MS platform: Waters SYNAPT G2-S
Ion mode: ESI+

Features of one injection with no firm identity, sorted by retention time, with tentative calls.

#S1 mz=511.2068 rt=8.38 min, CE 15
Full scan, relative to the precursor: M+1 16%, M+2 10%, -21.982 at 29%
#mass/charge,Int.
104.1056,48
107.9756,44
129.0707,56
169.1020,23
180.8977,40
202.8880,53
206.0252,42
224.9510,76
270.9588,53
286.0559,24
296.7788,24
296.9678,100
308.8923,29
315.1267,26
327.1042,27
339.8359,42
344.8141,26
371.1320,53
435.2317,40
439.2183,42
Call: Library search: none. No confident formula. Fragments with one fitting formula: 169.1020 C13H13+, 129.0707 C10H9+.

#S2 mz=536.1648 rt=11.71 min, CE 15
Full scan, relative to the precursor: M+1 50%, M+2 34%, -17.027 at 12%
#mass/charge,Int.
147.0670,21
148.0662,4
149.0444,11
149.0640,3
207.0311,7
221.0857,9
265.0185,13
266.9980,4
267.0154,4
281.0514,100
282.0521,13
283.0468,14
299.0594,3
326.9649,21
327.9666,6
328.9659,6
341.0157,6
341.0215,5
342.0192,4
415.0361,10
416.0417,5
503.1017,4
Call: Reads as siloxane background ion.

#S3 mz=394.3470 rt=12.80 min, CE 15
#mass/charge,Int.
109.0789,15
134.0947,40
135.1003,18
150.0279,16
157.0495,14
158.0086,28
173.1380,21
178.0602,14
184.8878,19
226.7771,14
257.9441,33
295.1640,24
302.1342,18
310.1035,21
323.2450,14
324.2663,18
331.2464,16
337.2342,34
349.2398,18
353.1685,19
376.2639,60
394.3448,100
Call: Tentative composition C28H44N+. This spectrum alone may not be enough to confirm it. Some main peaks are unassigned, so the spectrum may be mixed. The spectrum may be mixed.

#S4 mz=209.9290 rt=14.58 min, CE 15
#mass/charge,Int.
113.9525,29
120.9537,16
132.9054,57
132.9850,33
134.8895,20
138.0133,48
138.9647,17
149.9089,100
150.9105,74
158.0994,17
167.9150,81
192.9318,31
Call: Reads as inorganic or metal-containing ion. A better scan would help confirm this. The spectrum may be mixed.
